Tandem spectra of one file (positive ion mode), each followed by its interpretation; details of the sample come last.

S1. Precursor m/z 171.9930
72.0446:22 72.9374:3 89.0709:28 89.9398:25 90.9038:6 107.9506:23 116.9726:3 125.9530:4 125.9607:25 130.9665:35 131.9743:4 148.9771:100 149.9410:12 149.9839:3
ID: Reads as inorganic or metal-containing ion. Retention time: 0.9 min.

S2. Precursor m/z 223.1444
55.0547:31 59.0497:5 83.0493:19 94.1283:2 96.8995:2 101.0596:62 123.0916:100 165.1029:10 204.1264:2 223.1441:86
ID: Best ion formula, uncertain: C12H19N2O2+. Retention time: 0.5 min.
Peaks: 55.0547 C4H7+ (loss of C8H12N2O2); 59.0497 C3H7O+ (loss of C9H12N2O); 83.0493 C5H7O+ (loss of C7H12N2O); 101.0596 C5H9O2+ (loss of C7H10N2); 123.0916 C7H11N2+ (loss of C5H8O2); 165.1029 C9H13N2O+ (loss of C3H6O); 223.1441 C12H19N2O2+ (precursor)

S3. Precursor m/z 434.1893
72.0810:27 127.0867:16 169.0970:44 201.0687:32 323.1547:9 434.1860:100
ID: Formula candidates: C25H28N3O2S+ (score 0.76, explains 100%). The first would be C25H27N3O2S as [M+H]+. Under C25H28N3O2S+: fragment formulas: 323.1547 C23H19N2+, 201.0687 C8H13N2O2S+, 169.0970 C8H13N2O2+, 127.0867 C6H11N2O+, 72.0810 C4H10N+. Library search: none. Retention time: 0.4 min.

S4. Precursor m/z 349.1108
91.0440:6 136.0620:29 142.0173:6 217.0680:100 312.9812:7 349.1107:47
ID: Best ion formula, uncertain: C12H22NaO10+. Retention time: 0.4 min.
Peaks: 217.0680 C7H14NaO6+ (loss of C5H8O4); 349.1107 C12H22NaO10+ (precursor)

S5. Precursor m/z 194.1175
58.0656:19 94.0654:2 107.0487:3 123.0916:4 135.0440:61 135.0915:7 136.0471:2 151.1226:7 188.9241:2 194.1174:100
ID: Tentatively (4-carboxyphenyl)methyl-trimethylazanium, C[N+](C)(C)Cc1ccc(C(=O)O)cc1 (C11H16NO2, [M]+). Retention time: 0.4 min.
Possible structures for C11H16NO2 [M]+ (probability): 0.56 (4-carboxyphenyl)methyl-trimethylazanium, C[N+](C)(C)Cc1ccc(C(=O)O)cc1; 0.06 (3-carboxyphenyl)methyl-trimethylazanium, C[N+](C)(C)Cc1cccc(C(=O)O)c1; 0.38 other
Peaks: 58.0656 C3H8N+ (loss of C8H8O2); 107.0487 C7H7O+ (loss of C4H9NO); 135.0440 C8H7O2+ (loss of C3H9N); 194.1174 C11H16NO2+ (precursor)

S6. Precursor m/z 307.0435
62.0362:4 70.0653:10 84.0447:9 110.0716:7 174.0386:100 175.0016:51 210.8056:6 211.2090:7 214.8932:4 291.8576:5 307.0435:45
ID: Tentatively Inosine, O=c1nc[nH]c2c1ncn2C1OC(CO)C(O)C1O (C10H12N4O5, [M+K]+). Retention time: 0.4 min.
Peaks: 70.0653 C4H8N+; 84.0447 C4H6NO+; 110.0716 C5H8N3+ (loss of C5H4KNO5); 174.0386 C4H6N4O4+•; 175.0016 C5H4KN4O+ (loss of C5H8O4); 307.0435 C10H12KN4O5+ (precursor)

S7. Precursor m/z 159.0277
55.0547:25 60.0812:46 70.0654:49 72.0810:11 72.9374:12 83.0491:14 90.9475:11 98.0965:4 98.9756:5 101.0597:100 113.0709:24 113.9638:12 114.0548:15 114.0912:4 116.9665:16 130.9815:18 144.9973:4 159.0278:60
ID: Reads as inorganic or metal-containing ion. This scan alone may not settle the call. Retention time: 0.4 min.

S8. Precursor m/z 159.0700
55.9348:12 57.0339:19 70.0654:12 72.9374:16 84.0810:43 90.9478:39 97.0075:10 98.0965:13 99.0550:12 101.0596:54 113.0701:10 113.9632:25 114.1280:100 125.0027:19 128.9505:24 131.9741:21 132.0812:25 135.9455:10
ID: No confident formula. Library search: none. Retention time: 0.5 min.

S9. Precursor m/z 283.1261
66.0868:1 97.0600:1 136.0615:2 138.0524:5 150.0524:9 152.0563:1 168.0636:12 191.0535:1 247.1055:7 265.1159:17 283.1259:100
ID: Best ion formula, uncertain: C11H20N2NaO5+. Retention time: 0.4 min.
Peaks: 138.0524 C5H9NNaO2+ (loss of C6H11NO3); 150.0524 C6H9NNaO2+ (loss of C5H11NO3); 168.0636 C6H11NNaO3+ (loss of C5H9NO2); 265.1159 C11H18N2NaO4+ (loss of H2O); 283.1259 C11H20N2NaO5+ (precursor)

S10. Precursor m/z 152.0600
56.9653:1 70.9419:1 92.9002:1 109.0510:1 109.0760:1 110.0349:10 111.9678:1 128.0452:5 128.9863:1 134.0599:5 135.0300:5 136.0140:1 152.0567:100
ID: No confident formula. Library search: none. Retention time: 0.4 min.

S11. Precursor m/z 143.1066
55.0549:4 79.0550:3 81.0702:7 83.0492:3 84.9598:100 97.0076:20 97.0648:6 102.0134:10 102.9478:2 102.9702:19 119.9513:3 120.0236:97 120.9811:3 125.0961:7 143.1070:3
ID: Composition C8H15O2+; not identified further. This scan alone may not settle the call. Some main peaks are unassigned, so the spectrum may be mixed. Retention time: 0.8 min.

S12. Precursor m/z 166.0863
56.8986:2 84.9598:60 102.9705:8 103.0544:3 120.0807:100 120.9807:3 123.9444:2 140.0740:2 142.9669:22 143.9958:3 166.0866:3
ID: Likely Phenylalanine, NC(Cc1ccccc1)C(=O)O (C9H11NO2, [M+H]+). Retention time: 1.0 min.
Possible structures for C9H11NO2 [M+H]+ (probability): 0.86 Phenylalanine, NC(Cc1ccccc1)C(=O)O; 0.14 other
Peaks: 120.0807 C8H10N+ phenylalanine immonium; 166.0866 C9H12NO2+ (precursor)

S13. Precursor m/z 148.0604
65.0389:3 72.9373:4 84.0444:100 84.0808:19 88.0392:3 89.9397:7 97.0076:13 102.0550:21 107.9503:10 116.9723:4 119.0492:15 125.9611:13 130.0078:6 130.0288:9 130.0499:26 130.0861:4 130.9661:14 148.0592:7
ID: Likely glutamic acid, NC(CCC(=O)O)C(=O)O (C5H9NO4, [M+H]+). Class: Carboxylic acids and derivatives. This scan alone may not settle the call. Retention time: 0.4 min.
Possible structures for C5H9NO4 [M+H]+ (probability): 0.86 glutamic acid, NC(CCC(=O)O)C(=O)O; 0.14 other
Peaks: 84.0444 C4H6NO+ (loss of CH2O2 + H2O); 102.0550 C4H8NO2+ (loss of CH2O2); 130.0499 C5H8NO3+ (loss of H2O); 148.0592 C5H10NO4+ (precursor)

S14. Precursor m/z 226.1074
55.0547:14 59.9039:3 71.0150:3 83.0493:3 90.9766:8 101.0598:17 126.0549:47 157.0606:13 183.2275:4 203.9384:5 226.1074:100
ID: Best ion formula, uncertain: C11H16NO4+. Retention time: 0.8 min.
Possible structures for C11H15NO4 [M+H]+ (probability): 0.35 5-(3-hydroxy-2-methyl-4-oxo-1-pyridinyl)pentanoic acid, Cc1c(O)c(=O)ccn1CCCCC(=O)O; 0.65 other
Peaks: 55.0547 C4H7+ (loss of C7H9NO4); 83.0493 C5H7O+ (loss of C6H9NO3); 101.0598 C5H9O2+ (loss of C6H7NO2); 126.0549 C6H8NO2+ (loss of C5H8O2); 226.1074 C11H16NO4+ (precursor)

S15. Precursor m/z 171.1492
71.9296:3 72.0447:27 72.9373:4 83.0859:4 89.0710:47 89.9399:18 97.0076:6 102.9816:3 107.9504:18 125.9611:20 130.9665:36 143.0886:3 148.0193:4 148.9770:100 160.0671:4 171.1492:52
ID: Best ion formula, uncertain: C9H19N2O+. Some main peaks are unassigned, so the spectrum may be mixed. Retention time: 0.9 min.

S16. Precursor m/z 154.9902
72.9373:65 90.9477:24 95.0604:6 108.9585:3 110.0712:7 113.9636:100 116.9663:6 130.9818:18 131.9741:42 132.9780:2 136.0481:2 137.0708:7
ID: Reads as inorganic or metal-containing ion. Retention time: 0.4 min.

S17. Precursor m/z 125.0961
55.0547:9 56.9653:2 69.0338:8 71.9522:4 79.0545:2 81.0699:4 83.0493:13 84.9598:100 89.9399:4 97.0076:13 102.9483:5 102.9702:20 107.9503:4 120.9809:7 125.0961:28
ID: Best ion formula, uncertain: C8H13O+. Some main peaks are unassigned, so the spectrum may be mixed. Retention time: 0.8 min.

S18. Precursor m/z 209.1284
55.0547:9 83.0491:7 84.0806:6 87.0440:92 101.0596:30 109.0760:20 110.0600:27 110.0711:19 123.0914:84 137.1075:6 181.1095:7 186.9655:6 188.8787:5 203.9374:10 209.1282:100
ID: Best ion formula, uncertain: C11H17N2O2+. Retention time: 0.4 min.
Peaks: 55.0547 C4H7+ (loss of C7H10N2O2); 83.0491 C5H7O+ (loss of C6H10N2O); 84.0806 C5H10N+ (loss of C6H7NO2); 87.0440 C4H7O2+ (loss of C7H10N2); 101.0596 C5H9O2+ (loss of C6H8N2); 109.0760 C6H9N2+ (loss of C5H8O2); 110.0600 C6H8NO+ (loss of C5H9NO); 123.0914 C7H11N2+ (loss of C4H6O2); 137.1075 C8H13N2+ (loss of C3H4O2); 209.1282 C11H17N2O2+ (precursor)

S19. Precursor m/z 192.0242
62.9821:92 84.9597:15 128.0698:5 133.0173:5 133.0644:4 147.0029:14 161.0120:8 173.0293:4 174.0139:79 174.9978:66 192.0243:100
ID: Losses from the precursor: NH3 to 174.9978, H2O to 174.0139, CH3NO to 147.0029, C5H7NO3 to 62.9821. No confident formula. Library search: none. Retention time: 0.3 min.

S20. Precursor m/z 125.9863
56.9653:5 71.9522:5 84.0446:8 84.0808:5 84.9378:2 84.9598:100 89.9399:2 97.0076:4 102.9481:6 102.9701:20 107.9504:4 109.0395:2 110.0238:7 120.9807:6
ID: Reads as calcium adduct ion (CaC3H4NO2+). Retention time: 0.5 min.

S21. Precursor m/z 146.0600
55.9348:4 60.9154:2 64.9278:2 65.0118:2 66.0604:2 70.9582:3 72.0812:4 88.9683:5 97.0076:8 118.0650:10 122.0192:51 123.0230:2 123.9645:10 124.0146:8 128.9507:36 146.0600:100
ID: Best ion formula, uncertain: C9H8NO+. This scan alone may not settle the call. Retention time: 1.1 min.

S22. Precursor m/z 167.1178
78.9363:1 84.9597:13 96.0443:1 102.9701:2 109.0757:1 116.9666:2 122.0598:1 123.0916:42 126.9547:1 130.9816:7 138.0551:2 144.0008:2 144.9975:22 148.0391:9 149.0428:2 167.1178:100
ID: Best ion formula, uncertain: C9H15N2O+. This spectrum alone may not be enough to confirm it. Retention time: 0.4 min.

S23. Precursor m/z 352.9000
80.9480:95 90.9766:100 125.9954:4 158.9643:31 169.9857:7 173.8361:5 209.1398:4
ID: Reads as inorganic or metal-containing ion. Retention time: 0.3 min.

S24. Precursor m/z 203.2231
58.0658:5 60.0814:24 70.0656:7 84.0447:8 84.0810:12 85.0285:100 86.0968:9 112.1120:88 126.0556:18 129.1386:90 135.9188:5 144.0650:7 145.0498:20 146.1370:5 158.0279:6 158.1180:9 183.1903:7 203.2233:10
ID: [M+H]+ of C10H26N4: Spermine, NCCCNCCCCNCCCN. Some main peaks are unassigned, so the spectrum may be mixed. Retention time: 0.4 min.

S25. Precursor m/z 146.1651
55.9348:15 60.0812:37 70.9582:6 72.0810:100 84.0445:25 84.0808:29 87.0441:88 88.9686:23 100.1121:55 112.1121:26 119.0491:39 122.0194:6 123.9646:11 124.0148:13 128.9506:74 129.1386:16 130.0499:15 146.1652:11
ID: Tentatively spermidine, NCCCCNCCCN (C7H19N3, [M+H]+). Some main peaks are unassigned, so the spectrum may be mixed. Retention time: 0.4 min.

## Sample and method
Sample origin: Rattus
Acquired on: Q Exactive
Preparation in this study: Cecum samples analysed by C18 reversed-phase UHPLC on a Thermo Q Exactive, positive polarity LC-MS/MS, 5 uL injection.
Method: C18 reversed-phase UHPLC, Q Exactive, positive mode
Material: cecum
Title: SEED - Rat Cecum
Accession: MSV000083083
